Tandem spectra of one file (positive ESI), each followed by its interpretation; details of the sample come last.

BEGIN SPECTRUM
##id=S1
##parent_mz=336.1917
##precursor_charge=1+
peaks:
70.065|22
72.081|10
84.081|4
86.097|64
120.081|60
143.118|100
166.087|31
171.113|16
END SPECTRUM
[M+H]+ of C17H25N3O4; a weak lead is Gly-Leu-Phe, CC(C)CC(NC(=O)CN)C(=O)NC(Cc1ccccc1)C(=O)O or something close to it. RT 180 s.
Fragment ions: 171.113: C8H15N2O2+ | 166.087: C9H12NO2+ | 143.118: C7H15N2O+ | 120.081: C8H10N+ | 86.097: C5H12N+ | 84.081: C5H10N+ | 72.081: C4H10N+ | 70.065: C4H8N+
Chance of each structure for C17H25N3O4 [M+H]+: Gly-Ile-Phe, CCC(C)C(NC(=O)CN)C(=O)NC(Cc1ccccc1)C(=O)O, p=0.22 | Gly-Leu-Phe, CC(C)CC(NC(=O)CN)C(=O)NC(Cc1ccccc1)C(=O)O, p=0.19 | none of these, p=0.59

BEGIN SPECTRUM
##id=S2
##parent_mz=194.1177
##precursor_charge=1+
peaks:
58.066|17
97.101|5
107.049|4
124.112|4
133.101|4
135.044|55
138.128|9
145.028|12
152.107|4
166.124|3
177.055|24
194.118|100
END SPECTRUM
Best ion formula, uncertain: C11H16NO2+. RT 179 s.
Fragment ions: 194.118: precursor | 166.124: C10H16NO+ (loss of CO) | 152.107: C9H14NO+ (loss of C2H2O) | 138.128: C9H16N+ (loss of C2O2) | 135.044: C8H7O2+ (loss of C3H9N) | 133.101: C10H13+ (loss of CH3NO2) | 124.112: C8H14N+ (loss of C3H2O2) | 107.049: C7H7O+ (loss of C4H9NO) | 97.101: C7H13+ (loss of C4H3NO2) | 58.066: C3H8N+
Chance of each structure for C11H16NO2 [M]+: (4-carboxyphenyl)methyl-trimethylazanium, C[N+](C)(C)Cc1ccc(C(=O)O)cc1, p=0.16 | none of these, p=0.84

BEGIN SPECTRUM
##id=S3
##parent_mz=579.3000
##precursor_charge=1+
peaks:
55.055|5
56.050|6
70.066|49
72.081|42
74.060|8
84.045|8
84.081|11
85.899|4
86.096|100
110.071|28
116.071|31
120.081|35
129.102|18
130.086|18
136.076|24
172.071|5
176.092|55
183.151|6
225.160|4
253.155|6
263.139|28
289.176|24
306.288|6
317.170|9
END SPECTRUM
Best ion formula, uncertain: C26H44N4NaO9+. Another ion of the same compound would help confirm this. RT 188 s.
Fragment ions: 306.288: C17H37N3Na+ | 289.176: C13H25N2O5+ | 263.139: C14H19N2O3+ | 253.155: C13H21N2O3+ | 225.160: C12H21N2O2+ | 176.092: C7H14NO4+ | 136.076: C8H10NO+ | 130.086: C6H12NO2+ | 129.102: C6H13N2O+ | 120.081: C8H10N+ | 116.071: C5H10NO2+ | 110.071: C5H8N3+ | 86.096: C5H12N+ | 84.081: C5H10N+ | 84.045: C4H6NO+ | 74.060: C3H8NO+ | 72.081: C4H10N+ | 70.066: C4H8N+ | 56.050: C3H6N+ | 55.055: C4H7+

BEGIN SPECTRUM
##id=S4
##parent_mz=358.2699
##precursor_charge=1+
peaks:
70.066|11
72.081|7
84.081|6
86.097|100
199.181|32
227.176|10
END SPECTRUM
C18H36N3O4+; most likely C18H35N3O4 as [M+H]+. No structure assigned. RT 187 s.
Fragment ions: 227.176: C12H23N2O2+ | 199.181: C11H23N2O+ | 86.097: C5H12N+ | 84.081: C5H10N+ | 72.081: C4H10N+ | 70.066: C4H8N+
Chance of each structure for C18H35N3O4 [M+H]+: Leu-leu-leu, CC(C)CC(N)C(=O)NC(CC(C)C)C(=O)NC(CC(C)C)C(=O)O, p=0.15 | Ile-Ile-Ile, CCC(C)C(N)C(=O)NC(C(=O)NC(C(=O)O)C(C)CC)C(C)CC, p=0.04 | none of these, p=0.81

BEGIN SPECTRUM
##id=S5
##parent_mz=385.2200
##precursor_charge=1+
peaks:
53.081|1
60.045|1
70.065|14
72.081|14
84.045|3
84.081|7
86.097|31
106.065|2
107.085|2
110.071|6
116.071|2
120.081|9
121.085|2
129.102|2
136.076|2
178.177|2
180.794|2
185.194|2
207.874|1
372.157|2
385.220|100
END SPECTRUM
Fragments with one fitting formula: 136.076 C8H10NO+, 129.102 C6H13N2O+, 120.081 C8H10N+, 116.071 C5H10NO2+, 110.071 C5H8N3+, 106.065 C7H8N+, 86.097 C5H12N+, 84.081 C5H10N+, 84.045 C4H6NO+, 72.081 C4H10N+, 70.065 C4H8N+. RT 181 s.

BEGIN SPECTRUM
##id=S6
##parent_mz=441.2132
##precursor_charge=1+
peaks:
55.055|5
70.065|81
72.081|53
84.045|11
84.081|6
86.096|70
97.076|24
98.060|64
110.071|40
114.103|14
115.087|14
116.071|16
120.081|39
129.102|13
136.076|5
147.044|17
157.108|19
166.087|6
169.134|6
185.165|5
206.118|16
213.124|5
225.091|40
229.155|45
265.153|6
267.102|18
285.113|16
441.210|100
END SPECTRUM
Candidate ion formulas, none certain: C23H29N4O5+ 0.70. The first would be C23H28N4O5 as [M+H]+. If C23H29N4O5+: main product ions: 285.113 C17H17O4+, 267.102 C17H15O3+, 229.155 C11H21N2O3+, 225.091 C15H13O2+, 213.124 C10H17N2O3+, 206.118 C12H16NO2+, 185.165 C10H21N2O+, 169.134 C9H17N2O+, 166.087 C9H12NO2+, 157.108 C6H13N4O+, 147.044 C9H7O2+, 136.076 C8H10NO+, 129.102 C6H13N2O+, 120.081 C8H10N+, 116.071 C5H10NO2+, 115.087 C5H11N2O+, 114.103 C5H12N3+, 110.071 C5H8N3+, 98.060 C5H8NO+, 97.076 C5H9N2+, 86.096 C5H12N+, 84.081 C5H10N+, 84.045 C4H6NO+, 72.081 C4H10N+, 70.065 C4H8N+, 55.055 C4H7+. RT 181 s.

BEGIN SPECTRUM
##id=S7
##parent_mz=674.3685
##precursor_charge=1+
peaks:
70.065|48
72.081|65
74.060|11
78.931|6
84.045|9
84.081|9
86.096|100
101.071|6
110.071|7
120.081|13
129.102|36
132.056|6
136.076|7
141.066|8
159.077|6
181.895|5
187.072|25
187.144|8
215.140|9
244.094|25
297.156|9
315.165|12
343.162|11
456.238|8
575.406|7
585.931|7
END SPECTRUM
Fragments with one fitting formula: 159.077 C6H11N2O3+, 141.066 C6H9N2O2+, 129.102 C6H13N2O+, 120.081 C8H10N+, 110.071 C5H8N3+, 101.071 C4H9N2O+, 86.096 C5H12N+, 84.081 C5H10N+, 84.045 C4H6NO+, 74.060 C3H8NO+, 72.081 C4H10N+, 70.065 C4H8N+. Candidate ion formulas, none certain: C32H56N3O10S+ 0.11. RT 178 s.

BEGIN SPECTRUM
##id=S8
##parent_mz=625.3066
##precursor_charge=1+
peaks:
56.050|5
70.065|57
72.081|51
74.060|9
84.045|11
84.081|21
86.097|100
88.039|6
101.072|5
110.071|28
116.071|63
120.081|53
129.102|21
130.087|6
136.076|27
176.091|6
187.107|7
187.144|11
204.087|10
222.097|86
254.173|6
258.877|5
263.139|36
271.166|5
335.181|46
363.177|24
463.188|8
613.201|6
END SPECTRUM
Best ion formula, uncertain: C29H45N4O11+. RT 182 s.
Fragment ions: 463.188: C26H27N2O6+ | 363.177: C15H27N2O8+ | 271.166: C13H23N2O4+ | 263.139: C14H19N2O3+ | 222.097: C8H16NO6+ | 204.087: C8H14NO5+ | 187.144: C9H19N2O2+ | 187.107: C8H15N2O3+ | 176.091: C7H14NO4+ | 136.076: C8H10NO+ | 130.087: C6H12NO2+ | 129.102: C6H13N2O+ | 120.081: C8H10N+ | 116.071: C5H10NO2+ | 110.071: C5H8N3+ | 101.072: C4H9N2O+ | 88.039: C3H6NO2+ | 86.097: C5H12N+ | 84.081: C5H10N+ | 84.045: C4H6NO+ | 74.060: C3H8NO+ | 72.081: C4H10N+ | 70.065: C4H8N+ | 56.050: C3H6N+

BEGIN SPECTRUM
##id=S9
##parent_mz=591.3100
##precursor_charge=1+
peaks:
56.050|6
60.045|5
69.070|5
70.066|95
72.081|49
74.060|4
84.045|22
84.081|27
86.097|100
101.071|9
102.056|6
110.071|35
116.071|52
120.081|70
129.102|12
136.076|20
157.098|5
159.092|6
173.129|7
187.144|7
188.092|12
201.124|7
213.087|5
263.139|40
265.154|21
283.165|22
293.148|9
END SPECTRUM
Fragments with one fitting formula: 159.092 C10H11N2+, 136.076 C8H10NO+, 129.102 C6H13N2O+, 120.081 C8H10N+, 116.071 C5H10NO2+, 110.071 C5H8N3+, 102.056 C4H8NO2+, 101.071 C4H9N2O+, 86.097 C5H12N+, 84.081 C5H10N+, 84.045 C4H6NO+, 72.081 C4H10N+, 70.066 C4H8N+, 56.050 C3H6N+. Candidate ion formulas, none certain: C31H47N2O7S+ 0.11. RT 186 s.

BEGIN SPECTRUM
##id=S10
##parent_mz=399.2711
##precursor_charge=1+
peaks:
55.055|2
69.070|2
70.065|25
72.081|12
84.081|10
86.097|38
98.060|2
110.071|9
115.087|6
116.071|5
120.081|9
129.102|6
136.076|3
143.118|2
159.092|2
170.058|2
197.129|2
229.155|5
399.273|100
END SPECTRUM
Fragments with one fitting formula: 159.092 C10H11N2+, 129.102 C6H13N2O+, 120.081 C8H10N+, 116.071 C5H10NO2+, 115.087 C5H11N2O+, 110.071 C5H8N3+, 98.060 C5H8NO+, 86.097 C5H12N+, 84.081 C5H10N+, 72.081 C4H10N+, 70.065 C4H8N+. Candidate ion formulas, none certain: C18H35N6O4+ 0.28. RT 179 s.

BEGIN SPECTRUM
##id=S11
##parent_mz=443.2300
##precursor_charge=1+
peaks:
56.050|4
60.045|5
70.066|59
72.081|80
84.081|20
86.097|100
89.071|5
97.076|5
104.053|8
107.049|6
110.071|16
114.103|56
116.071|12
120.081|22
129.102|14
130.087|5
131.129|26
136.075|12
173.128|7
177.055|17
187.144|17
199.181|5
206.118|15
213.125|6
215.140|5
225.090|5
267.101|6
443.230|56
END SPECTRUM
Fragments with one fitting formula: 131.129 C5H15N4+, 129.102 C6H13N2O+, 120.081 C8H10N+, 116.071 C5H10NO2+, 114.103 C5H12N3+, 110.071 C5H8N3+, 107.049 C7H7O+, 97.076 C5H9N2+, 86.097 C5H12N+, 84.081 C5H10N+, 72.081 C4H10N+, 70.066 C4H8N+. RT 183 s.

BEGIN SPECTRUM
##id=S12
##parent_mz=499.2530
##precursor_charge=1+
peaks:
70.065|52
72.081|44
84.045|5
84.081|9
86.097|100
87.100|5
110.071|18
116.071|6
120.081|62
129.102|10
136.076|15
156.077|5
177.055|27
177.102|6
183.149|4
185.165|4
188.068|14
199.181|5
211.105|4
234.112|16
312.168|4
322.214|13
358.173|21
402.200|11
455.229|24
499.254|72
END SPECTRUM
C24H36N4NaO6+; most likely C24H36N4O6 as [M+Na]+. No structure assigned. A better scan would help confirm this. RT 185 s.
Fragment ions: 499.254: precursor | 402.200: C19H29N3NaO5+ (loss of C5H7NO) | 358.173: C17H25N3NaO4+ | 312.168: C16H23N3NaO2+ | 234.112: C13H16NO3+ | 211.105: C8H16N2NaO3+ | 199.181: C11H23N2O+ | 188.068: C9H11NNaO2+ | 185.165: C10H21N2O+ | 183.149: C10H19N2O+ | 177.102: C10H13N2O+ | 177.055: C10H9O3+ | 156.077: C6H10N3O2+ | 136.076: C8H10NO+ | 129.102: C6H13N2O+ | 120.081: C8H10N+ | 116.071: C5H10NO2+ | 110.071: C5H8N3+ | 86.097: C5H12N+ | 84.081: C5H10N+ | 84.045: C4H6NO+ | 72.081: C4H10N+ | 70.065: C4H8N+
Chance of each structure for C24H36N4O6 [M+Na]+: CCC(C)C(N)C(=O)NC(C(=O)NC(Cc1ccccc1)C(=O)N1CCCC1C(=O)O)C(C)O (in silico), p=0.08 | CCC(C)C(NC(=O)C(N)C(C)O)C(=O)NC(Cc1ccccc1)C(=O)N1CCCC1C(=O)O (in silico), p=0.03 | none of these, p=0.89

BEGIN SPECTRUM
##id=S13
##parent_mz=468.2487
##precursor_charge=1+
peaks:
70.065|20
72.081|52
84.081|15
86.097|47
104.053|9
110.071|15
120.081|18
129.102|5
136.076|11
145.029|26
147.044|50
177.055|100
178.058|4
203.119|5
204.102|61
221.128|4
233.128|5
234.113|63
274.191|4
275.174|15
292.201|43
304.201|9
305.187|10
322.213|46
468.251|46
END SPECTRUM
[M+H]+ of C26H33N3O5; a weak lead is COc1cc(C=CC(=O)NCCCNCCCCNC(=O)C=Cc2ccc(O)cc2)ccc1O or something close to it. RT 181 s.
Fragment ions: 468.251: precursor | 322.213: C17H28N3O3+ | 305.187: C17H25N2O3+ | 304.201: C17H26N3O2+ | 292.201: C16H26N3O2+ | 275.174: C16H23N2O2+ | 274.191: C16H24N3O+ | 234.113: C13H16NO3+ | 233.128: C13H17N2O2+ | 221.128: C12H17N2O2+ | 204.102: C12H14NO2+ | 177.055: C10H9O3+ | 147.044: C9H7O2+ | 145.029: C9H5O2+ | 136.076: C8H10NO+ | 129.102: C6H13N2O+ | 120.081: C8H10N+ | 110.071: C5H8N3+ | 86.097: C5H12N+ | 84.081: C5H10N+ | 72.081: C4H10N+ | 70.065: C4H8N+
Chance of each structure for C26H33N3O5 [M+H]+: COc1cc(C=CC(=O)N(CCCCN)CCCNC(=O)C=Cc2ccc(O)cc2)ccc1O, p=0.18 | COc1cc(C=CC(=O)NCCCN(CCCCN)C(=O)C=Cc2ccc(O)cc2)ccc1O, p=0.10 | COc1cc(C=CC(=O)NCCCCNCCCNC(=O)C=Cc2ccc(O)cc2)ccc1O, p=0.04 | COc1cc(C=CC(=O)NCCCNCCCCNC(=O)C=Cc2ccc(O)cc2)ccc1O, p=0.04 | none of these, p=0.64

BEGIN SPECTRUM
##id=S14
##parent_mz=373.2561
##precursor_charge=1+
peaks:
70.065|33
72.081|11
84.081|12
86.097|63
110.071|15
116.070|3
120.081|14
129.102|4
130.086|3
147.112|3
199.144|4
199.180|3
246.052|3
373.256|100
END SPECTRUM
Best ion formula, uncertain: C16H33N6O4+. The call may need more than this one scan. RT 180 s.
Fragment ions: 373.256: precursor | 199.180: C11H23N2O+ | 199.144: C10H19N2O2+ | 147.112: C6H15N2O2+ | 130.086: C6H12NO2+ | 129.102: C6H13N2O+ | 120.081: C8H10N+ | 116.070: C5H10NO2+ | 110.071: C5H8N3+ | 86.097: C5H12N+ | 84.081: C5H10N+ | 72.081: C4H10N+ | 70.065: C4H8N+
Chance of each structure for C16H32N6O4 [M+H]+: Arg-Val-Val, CC(C)C(NC(=O)C(NC(=O)C(N)CCCN=C(N)N)C(C)C)C(=O)O, p=0.27 | none of these, p=0.73

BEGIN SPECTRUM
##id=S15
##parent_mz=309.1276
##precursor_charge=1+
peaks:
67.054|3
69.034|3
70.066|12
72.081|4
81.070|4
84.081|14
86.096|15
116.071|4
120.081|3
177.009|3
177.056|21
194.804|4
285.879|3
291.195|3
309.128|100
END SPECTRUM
Fragments with one fitting formula: 120.081 C8H10N+, 116.071 C5H10NO2+, 86.096 C5H12N+, 84.081 C5H10N+, 81.070 C6H9+, 72.081 C4H10N+, 70.066 C4H8N+, 69.034 C4H5O+, 67.054 C5H7+. Candidate ion formulas, none certain: C15H21N2O3S+ 0.08. RT 179 s.

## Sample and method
Sample origin: Mus musculus
Acquired on: Q Exactive
Method: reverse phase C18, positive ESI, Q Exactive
Extract: methanol-water (1:1)
Title: ABX 3D Mouse Plates 1-16
